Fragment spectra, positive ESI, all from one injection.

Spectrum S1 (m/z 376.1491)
strong (>30%): 376.1492 [C18H22N3O6+ (precursor)]
medium (5-30%): 130.0651 [C9H8N+]
weak (<5%): 170.0605 [C11H8NO+] 312.1183 [C13H18N3O6+ loss of C5H4] 362.6560 362.1534 131.0701 283.1145 171.0677 261.0505 [C12H9N2O5+]
Best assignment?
Ion C18H22N3O6+, likely [M+H]+ of C18H21N3O6; structure open. This scan alone may not settle the call. Confidence 0.76. RT 3.9 min.
Structure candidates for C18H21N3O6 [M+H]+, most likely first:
- CC(NC(=O)CCC(NC(=O)Cc1c[nH]c2ccccc12)C(=O)O)C(=O)O (in silico): 8%
- CCOC(=O)C(NC(=O)C(Cc1c[nH]c2ccccc12)=NO)C(=O)OCC: 3%
- something else: 89%

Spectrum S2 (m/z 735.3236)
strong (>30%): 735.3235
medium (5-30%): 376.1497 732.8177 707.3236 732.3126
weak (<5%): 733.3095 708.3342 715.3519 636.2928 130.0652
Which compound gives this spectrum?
[M+Na]+ of C37H44N8O7; a weak lead is Citrusin II, CC1NC(=O)C2CCCN2C(=O)CNC(=O)CNC(=O)C(Cc2c[nH]c3ccccc23)NC(=O)C(Cc2ccccc2)NC(=O)C2CCCN2C1=O or something close to it. RT 4.0 min.

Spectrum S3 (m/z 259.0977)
strong (>30%): 259.0974 [C15H15O4+ (precursor)]
medium (5-30%): 229.0502 [C13H9O4+ loss of C2H6]
weak (<5%): 217.0510 [C12H9O4+ loss of C3H6] 227.0719 [C14H11O3+ loss of CH4O] 230.0511 189.0559 [C11H9O3+ loss of C4H6O] 201.0554 [C12H9O3+ loss of C3H6O] 244.0773 213.0545 [C13H9O3+ loss of C2H6O] 205.0500 [C11H9O4+ loss of C4H6]
Annotation?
Ion C15H15O4+, likely [M+H]+ of C15H14O4; structure open. Confidence 0.86. RT 4.0 min.
Structure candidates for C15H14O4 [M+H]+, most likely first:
- Xanthoxyletin, COc1c2c(cc3oc(=O)ccc13)OC(C)(C)C=C2: 24%
- 5-Methoxyseselin, COc1cc2c(c3oc(=O)ccc13)C=CC(C)(C)O2: 7%
- something else: 69%

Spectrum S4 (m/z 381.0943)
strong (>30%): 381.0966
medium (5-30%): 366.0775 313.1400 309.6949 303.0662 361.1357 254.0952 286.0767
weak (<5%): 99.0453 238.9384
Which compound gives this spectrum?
Best ion formula, uncertain: C19H18NaO7+. RT 4.0 min.

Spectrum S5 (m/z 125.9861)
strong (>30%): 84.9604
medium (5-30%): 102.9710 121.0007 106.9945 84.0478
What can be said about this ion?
Likely calcium adduct ion: CaC3H4NO2+. Confidence 0.63. RT 4.1 min.

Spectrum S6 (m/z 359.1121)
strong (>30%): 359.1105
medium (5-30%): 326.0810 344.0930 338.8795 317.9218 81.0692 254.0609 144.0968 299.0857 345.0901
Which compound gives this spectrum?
Best ion formula, uncertain: C19H19O7+. RT 4.1 min.

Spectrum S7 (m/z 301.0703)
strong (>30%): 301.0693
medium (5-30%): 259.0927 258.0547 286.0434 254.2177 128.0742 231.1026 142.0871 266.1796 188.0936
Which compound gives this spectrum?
Best ion formula, uncertain: C16H13O6+. RT 4.2 min.

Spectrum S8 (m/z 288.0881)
strong (>30%): 273.0645 288.0879 [C15H14NO5+ (precursor)]
medium (5-30%): 274.0661 245.0698 216.0669 [C12H10NO3+ loss of C3H4O2]
weak (<5%): 217.0772 231.0514 202.9929 215.0625 230.0490
Best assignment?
Best ion formula, uncertain: C15H14NO5+. This scan alone may not settle the call. Confidence 0.81. RT 4.2 min.

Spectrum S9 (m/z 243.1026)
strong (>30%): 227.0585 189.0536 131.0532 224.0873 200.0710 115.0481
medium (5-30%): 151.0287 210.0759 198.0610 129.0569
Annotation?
The ion is C15H15O3+. This scan alone may not settle the call. RT 4.2 min.

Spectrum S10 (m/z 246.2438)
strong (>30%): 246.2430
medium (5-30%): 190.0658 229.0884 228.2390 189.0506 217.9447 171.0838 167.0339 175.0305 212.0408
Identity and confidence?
The ion is C14H32NO2+. This scan alone may not settle the call. RT 4.2 min.

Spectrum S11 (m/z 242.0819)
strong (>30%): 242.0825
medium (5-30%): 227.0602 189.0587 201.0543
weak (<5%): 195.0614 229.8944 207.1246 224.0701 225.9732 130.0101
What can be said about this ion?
Best ion formula, uncertain: C14H12NO3+. This scan alone may not settle the call. RT 4.3 min.

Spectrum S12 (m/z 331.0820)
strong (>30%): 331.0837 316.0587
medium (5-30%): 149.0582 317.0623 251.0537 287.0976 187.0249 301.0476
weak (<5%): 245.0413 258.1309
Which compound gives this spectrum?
Best ion formula, uncertain: C17H15O7+. RT 4.3 min.

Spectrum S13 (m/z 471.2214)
strong (>30%): 471.2213 [C21H36NaO10+ (precursor)]
medium (5-30%): 227.0889 [C9H16NaO5+] 245.1359 267.1205
weak (<5%): 229.0851 413.1746 [C18H30NaO9+ loss of C3H6O] 246.1440 268.1272 423.7038 228.0894
Annotation?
Ion C21H36NaO10+, likely [M+Na]+ of C21H36O10; structure open. This scan alone may not settle the call. Confidence 0.89. RT 4.3 min.

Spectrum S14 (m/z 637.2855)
strong (>30%): 475.2334 [C26H35O8+]
medium (5-30%): 476.2318 415.2124 [C24H31O6+] 397.2016 [C24H29O5+] 416.2210 379.1986 [C17H31O9+] 477.2432 95.0496 [C6H7O+] 369.2069 [C23H29O4+] 603.5367
Which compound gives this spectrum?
Ion C32H45O13+, likely [M+H]+ of C32H44O13; structure open. Confidence 0.89. RT 4.3 min.

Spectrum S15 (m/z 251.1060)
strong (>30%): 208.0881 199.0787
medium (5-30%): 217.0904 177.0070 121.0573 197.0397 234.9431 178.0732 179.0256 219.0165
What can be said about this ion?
Best ion formula, uncertain: C17H15O2+. Much of the strong signal is not assigned to this ion. RT 4.4 min.

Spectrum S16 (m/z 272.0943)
strong (>30%): 257.0686 272.0917 [C15H14NO4+ (precursor)]
medium (5-30%): 251.1011 258.0701 229.0764 196.0419 137.0949 199.0924 119.0852 [C9H11+] 189.0082
Which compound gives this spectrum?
Best ion formula, uncertain: C15H14NO4+. This scan alone may not settle the call. Confidence 0.82. RT 4.4 min.

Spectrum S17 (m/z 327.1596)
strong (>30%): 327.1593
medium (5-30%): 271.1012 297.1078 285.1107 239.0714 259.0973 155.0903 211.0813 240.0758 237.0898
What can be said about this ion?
Ion C20H23O4+, likely [M+H]+ of C20H22O4; structure open. RT 4.4 min.

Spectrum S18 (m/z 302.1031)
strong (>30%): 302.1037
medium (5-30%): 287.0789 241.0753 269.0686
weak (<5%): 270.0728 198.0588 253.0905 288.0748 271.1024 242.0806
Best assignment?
Ion C16H16NO5+, likely [M+H]+ of C16H15NO5; structure open. RT 4.4 min.

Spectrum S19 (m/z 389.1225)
strong (>30%): 389.1243 [C20H21O8+ (precursor)] 359.0770 [C18H15O8+ loss of C2H6]
medium (5-30%): 374.1015 341.0634 [C18H13O7+ loss of C2H8O] 197.0072 [C8H5O6+] 360.0853
weak (<5%): 165.0562 169.0145 213.0533 [C13H9O3+] 363.1433
What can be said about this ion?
Ion C20H21O8+, likely [M+H]+ of C20H20O8; structure open. Confidence 0.88. RT 4.4 min.

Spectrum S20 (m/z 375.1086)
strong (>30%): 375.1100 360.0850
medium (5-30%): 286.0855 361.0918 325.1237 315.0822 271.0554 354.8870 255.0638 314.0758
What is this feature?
Ion C19H19O8+, likely [M+H]+ of C19H18O8; structure open. RT 4.4 min.

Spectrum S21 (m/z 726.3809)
strong (>30%): 726.3798 [C34H53N7NaO9+ (precursor)]
medium (5-30%): 682.3481 [C32H49N7NaO8+ loss of C2H4O] 664.3494
weak (<5%): 698.3825 [C33H53N7NaO8+ loss of CO] 207.0683 654.3563 372.1741 105.0753 639.3034 [C31H44N4NaO9+ loss of C3H9N3] 206.0986
What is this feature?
Best ion formula, uncertain: C34H53N7NaO9+. This scan alone may not settle the call. Confidence 0.80. RT 4.5 min.

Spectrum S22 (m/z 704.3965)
strong (>30%): 704.3995 [C34H54N7O9+ (precursor)]
medium (5-30%): 221.1255 686.3813 [C34H52N7O8+ loss of H2O] 205.0996 [C16H13+] 120.0809 [C8H10N+] 203.1034 256.1275 591.3142 86.0987 185.0908 [C8H13N2O3+]
What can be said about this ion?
Ion C34H54N7O9+, likely [M+H]+ of C34H53N7O9; structure open. This scan alone may not settle the call. Confidence 0.82. RT 4.5 min.

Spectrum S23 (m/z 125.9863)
strong (>30%): 84.9596 [CH3Cl2+ loss of C2H3N]
medium (5-30%): 121.0010 102.9701 112.0335 120.9648
Which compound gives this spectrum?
Best ion formula, uncertain: C3H6Cl2N+. This scan alone may not settle the call. Confidence 0.81. RT 4.5 min.

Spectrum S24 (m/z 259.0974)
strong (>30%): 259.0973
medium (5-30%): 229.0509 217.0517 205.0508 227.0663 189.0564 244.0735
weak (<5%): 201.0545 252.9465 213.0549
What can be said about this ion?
The ion is C15H15O4+. This scan alone may not settle the call. RT 4.5 min.

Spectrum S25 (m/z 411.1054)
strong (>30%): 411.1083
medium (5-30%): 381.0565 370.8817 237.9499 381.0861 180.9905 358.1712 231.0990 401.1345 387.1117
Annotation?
Best ion formula, uncertain: C20H20NaO8+. This scan alone may not settle the call. RT 4.6 min.

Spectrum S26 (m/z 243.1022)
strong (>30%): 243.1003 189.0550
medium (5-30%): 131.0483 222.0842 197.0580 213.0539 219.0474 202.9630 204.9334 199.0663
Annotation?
Best ion formula, uncertain: C15H15O3+. RT 4.6 min.

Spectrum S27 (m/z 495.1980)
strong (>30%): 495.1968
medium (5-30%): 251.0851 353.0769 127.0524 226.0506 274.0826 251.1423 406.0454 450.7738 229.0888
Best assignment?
Best ion formula, uncertain: C26H32NaO8+. This ion alone may not settle the call. RT 4.7 min.

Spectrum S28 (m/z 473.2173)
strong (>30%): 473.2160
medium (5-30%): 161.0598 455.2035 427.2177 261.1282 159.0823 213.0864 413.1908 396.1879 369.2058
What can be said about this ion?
Best ion formula, uncertain: C26H33O8+. RT 4.7 min.

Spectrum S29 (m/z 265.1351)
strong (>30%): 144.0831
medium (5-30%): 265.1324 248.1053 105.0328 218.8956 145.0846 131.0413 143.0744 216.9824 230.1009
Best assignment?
The ion is C17H17N2O+. This scan alone may not settle the call. Much of the strong signal is not assigned to this ion. RT 4.7 min.

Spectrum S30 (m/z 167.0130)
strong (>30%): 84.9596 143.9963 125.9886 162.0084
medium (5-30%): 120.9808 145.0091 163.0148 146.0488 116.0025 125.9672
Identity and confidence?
Likely inorganic or metal-containing ion. Confidence 0.80. RT 4.7 min.

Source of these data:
Organism or sample type: Citrus sinensis
Instrument: maXis 4G
Preparation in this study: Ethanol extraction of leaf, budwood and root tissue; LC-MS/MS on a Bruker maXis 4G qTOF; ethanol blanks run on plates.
Extract: ethanol
Material: Leaf
Strain: Hamlin scion
Setting: orchard grove
Disease rating: 3
Genotype: rootstock Swingle
Project: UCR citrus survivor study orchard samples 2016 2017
